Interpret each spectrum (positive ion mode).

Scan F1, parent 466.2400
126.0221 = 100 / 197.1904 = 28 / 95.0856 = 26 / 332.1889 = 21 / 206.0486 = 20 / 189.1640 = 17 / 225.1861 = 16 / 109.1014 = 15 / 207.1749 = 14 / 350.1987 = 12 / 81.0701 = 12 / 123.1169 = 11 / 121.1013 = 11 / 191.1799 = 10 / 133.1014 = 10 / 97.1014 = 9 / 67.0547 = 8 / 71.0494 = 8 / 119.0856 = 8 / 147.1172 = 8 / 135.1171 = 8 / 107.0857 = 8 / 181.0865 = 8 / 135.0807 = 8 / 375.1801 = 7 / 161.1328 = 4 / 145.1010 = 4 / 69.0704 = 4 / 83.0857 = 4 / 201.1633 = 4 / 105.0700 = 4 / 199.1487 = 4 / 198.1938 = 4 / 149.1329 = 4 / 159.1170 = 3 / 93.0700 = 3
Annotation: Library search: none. Formula: undetermined. By mass alone: 147.1172 C11H15+, 135.1171 C10H15+, 133.1014 C10H13+, 123.1169 C9H15+, 121.1013 C9H13+, 119.0856 C9H11+, 109.1014 C8H13+, 107.0857 C8H11+, 97.1014 C7H13+, 95.0856 C7H11+, 81.0701 C6H9+, 67.0547 C5H7+. Retention time: 257 s.

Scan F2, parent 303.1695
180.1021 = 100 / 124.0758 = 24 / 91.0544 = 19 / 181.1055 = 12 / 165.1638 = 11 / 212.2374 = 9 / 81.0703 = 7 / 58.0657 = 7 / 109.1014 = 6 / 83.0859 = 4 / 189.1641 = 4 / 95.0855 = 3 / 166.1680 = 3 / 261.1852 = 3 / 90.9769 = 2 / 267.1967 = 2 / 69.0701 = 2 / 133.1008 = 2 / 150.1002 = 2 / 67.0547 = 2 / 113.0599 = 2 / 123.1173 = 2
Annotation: Ion formula probably C17H23N2O3+. Confidence 0.53. Retention time: 272 s.
Annotated peaks: 58.0657 C3H8N+; 81.0703 C6H9+; 91.0544 C7H7+; 109.1014 C8H13+; 124.0758 C7H10NO+; 180.1021 C10H14NO2+

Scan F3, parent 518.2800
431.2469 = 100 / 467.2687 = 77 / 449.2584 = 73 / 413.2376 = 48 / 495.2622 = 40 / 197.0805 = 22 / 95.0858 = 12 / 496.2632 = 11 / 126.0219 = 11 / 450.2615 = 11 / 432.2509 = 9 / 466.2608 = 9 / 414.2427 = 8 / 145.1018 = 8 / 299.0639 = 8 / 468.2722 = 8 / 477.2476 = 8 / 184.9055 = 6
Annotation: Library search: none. Formula: undetermined. By mass alone: 145.1018 C11H13+, 95.0858 C7H11+. Retention time: 274 s.

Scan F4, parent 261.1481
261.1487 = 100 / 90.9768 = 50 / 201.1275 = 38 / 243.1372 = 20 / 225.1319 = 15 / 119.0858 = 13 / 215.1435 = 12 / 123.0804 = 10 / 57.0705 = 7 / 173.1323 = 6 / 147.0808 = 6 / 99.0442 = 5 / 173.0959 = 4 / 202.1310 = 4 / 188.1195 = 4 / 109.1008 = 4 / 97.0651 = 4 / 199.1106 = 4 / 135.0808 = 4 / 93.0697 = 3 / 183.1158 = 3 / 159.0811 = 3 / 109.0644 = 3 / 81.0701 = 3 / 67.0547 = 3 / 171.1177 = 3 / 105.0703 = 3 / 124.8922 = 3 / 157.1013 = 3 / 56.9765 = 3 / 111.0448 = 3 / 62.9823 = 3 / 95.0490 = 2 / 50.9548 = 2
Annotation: Likely formula C16H20O3 ([M+H]+, ion C16H21O3+). Confidence 0.75. Retention time: 282 s.
Annotated peaks: 57.0705 C4H9+; 67.0547 C5H7+; 81.0701 C6H9+; 93.0697 C7H9+; 95.0490 C6H7O+; 97.0651 C6H9O+; 99.0442 C5H7O2+; 105.0703 C8H9+; 109.0644 C7H9O+; 109.1008 C8H13+; 111.0448 C6H7O2+; 119.0858 C9H11+; 123.0804 C8H11O+; 135.0808 C9H11O+; 147.0808 C10H11O+; 157.1013 C12H13+; 159.0811 C11H11O+; 171.1177 C13H15+ loss of C3H6O3; 173.0959 C12H13O+ loss of C4H8O2; 173.1323 C13H17+ loss of C3H4O3; 183.1158 C14H15+ loss of C2H6O3; 199.1106 C14H15O+ loss of C2H6O2; 201.1275 C14H17O+ loss of C2H4O2; 215.1435 C15H19O+ loss of CH2O2; 243.1372 C16H19O2+ loss of H2O; 261.1487 C16H21O3+ precursor

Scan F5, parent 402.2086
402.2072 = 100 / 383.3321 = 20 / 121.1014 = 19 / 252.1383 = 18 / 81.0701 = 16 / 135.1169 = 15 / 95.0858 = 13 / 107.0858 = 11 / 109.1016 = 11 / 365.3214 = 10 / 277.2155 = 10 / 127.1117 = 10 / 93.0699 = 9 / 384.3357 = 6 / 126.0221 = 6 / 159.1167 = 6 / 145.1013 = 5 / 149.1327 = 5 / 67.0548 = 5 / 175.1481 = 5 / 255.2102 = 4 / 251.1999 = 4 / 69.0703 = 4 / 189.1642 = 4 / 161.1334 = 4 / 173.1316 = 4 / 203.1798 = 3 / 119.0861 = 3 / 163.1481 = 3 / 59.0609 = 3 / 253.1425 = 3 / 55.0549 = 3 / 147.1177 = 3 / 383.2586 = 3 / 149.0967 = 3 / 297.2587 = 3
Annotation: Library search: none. Formula: undetermined. By mass alone: 163.1481 C12H19+, 161.1334 C12H17+, 159.1167 C12H15+, 149.1327 C11H17+, 149.0967 C10H13O+, 147.1177 C11H15+, 145.1013 C11H13+, 135.1169 C10H15+, 121.1014 C9H13+, 119.0861 C9H11+, 109.1016 C8H13+, 107.0858 C8H11+, 95.0858 C7H11+, 93.0699 C7H9+, 81.0701 C6H9+, 69.0703 C5H9+, 67.0548 C5H7+, 59.0609 C2H7N2+, 55.0549 C4H7+. Retention time: 285 s.

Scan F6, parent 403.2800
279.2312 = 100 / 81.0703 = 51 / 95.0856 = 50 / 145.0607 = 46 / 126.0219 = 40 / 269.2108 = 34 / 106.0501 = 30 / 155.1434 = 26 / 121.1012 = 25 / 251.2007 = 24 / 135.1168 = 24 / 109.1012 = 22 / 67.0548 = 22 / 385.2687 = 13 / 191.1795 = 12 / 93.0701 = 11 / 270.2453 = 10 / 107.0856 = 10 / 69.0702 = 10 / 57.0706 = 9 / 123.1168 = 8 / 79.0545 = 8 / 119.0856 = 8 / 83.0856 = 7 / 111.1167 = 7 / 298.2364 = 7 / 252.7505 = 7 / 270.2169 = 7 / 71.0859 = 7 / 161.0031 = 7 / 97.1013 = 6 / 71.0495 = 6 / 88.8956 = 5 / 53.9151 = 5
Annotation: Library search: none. Ranked ion formulas (unconfirmed): C20H39N2O6+ 0.86. If right, neutral C20H38N2O6, [M+H]+. Under C20H39N2O6+: main product ions: 385.2687 C20H37N2O5+, 298.2364 C17H32NO3+, 279.2312 C18H31O2+, 269.2108 C16H29O3+, 251.2007 C16H27O2+, 191.1795 C14H23+, 155.1434 C10H19O+, 145.0607 C5H9N2O3+, 135.1168 C10H15+, 123.1168 C9H15+, 121.1012 C9H13+, 119.0856 C9H11+, 111.1167 C8H15+, 109.1012 C8H13+, 107.0856 C8H11+, 106.0501 C3H8NO3+, 97.1013 C7H13+, 95.0856 C7H11+, 93.0701 C7H9+, 83.0856 C6H11+, 81.0703 C6H9+, 79.0545 C6H7+, 71.0859 C5H11+, 71.0495 C4H7O+, 69.0702 C5H9+, 67.0548 C5H7+, 57.0706 C4H9+. Neutral losses: H2O to 385.2687. Retention time: 294 s.

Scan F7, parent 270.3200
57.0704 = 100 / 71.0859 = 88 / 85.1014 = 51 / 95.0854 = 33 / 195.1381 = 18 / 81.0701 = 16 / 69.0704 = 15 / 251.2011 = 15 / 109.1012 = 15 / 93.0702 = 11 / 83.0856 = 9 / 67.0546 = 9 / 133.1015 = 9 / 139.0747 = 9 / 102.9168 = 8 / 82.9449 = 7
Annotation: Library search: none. Formula: undetermined. By mass alone: 69.0704 C5H9+, 67.0546 C5H7+, 57.0704 C4H9+. Retention time: 295 s.

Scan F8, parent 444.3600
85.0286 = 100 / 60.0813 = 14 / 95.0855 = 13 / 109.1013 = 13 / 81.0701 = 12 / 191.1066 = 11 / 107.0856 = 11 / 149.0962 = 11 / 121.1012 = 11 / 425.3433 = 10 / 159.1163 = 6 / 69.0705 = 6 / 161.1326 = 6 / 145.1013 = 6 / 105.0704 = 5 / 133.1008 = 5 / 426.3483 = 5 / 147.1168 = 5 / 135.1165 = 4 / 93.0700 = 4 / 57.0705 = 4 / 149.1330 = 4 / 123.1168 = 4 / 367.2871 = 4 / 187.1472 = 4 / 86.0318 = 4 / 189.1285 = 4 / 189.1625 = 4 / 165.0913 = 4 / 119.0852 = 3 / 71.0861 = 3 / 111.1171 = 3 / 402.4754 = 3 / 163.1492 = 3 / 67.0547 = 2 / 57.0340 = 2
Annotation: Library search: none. Ranked ion formulas (unconfirmed): C27H46N3O2+ 0.58. If right, neutral C27H45N3O2, [M+H]+. Under C27H46N3O2+: main product ions: 191.1066 C12H15O2+, 161.1326 C12H17+, 159.1163 C12H15+, 149.1330 C11H17+, 149.0962 C10H13O+, 147.1168 C11H15+, 145.1013 C11H13+, 135.1165 C10H15+, 133.1008 C10H13+, 123.1168 C9H15+, 121.1012 C9H13+, 109.1013 C8H13+, 107.0856 C8H11+, 105.0704 C8H9+, 95.0855 C7H11+, 93.0700 C7H9+, 85.0286 C4H5O2+, 81.0701 C6H9+, 69.0705 C5H9+, 60.0813 C3H10N+, 57.0705 C4H9+. Retention time: 295 s.

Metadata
Species: Mus musculus
Instrument: Q Exactive
Preparation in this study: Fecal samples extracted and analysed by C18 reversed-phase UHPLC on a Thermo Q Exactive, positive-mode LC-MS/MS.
Material: feces
Treatment: control (no sleep disruption)
Strain: C57BL/6N
Method: C18 RP UHPLC, Q Exactive, positive mode
Time: day 4 of sleep disruption
Medium: high-fat diet
Latitude and longitude as deposited: 42.06 N, 87.67 W
Project: ONR MouseStudy
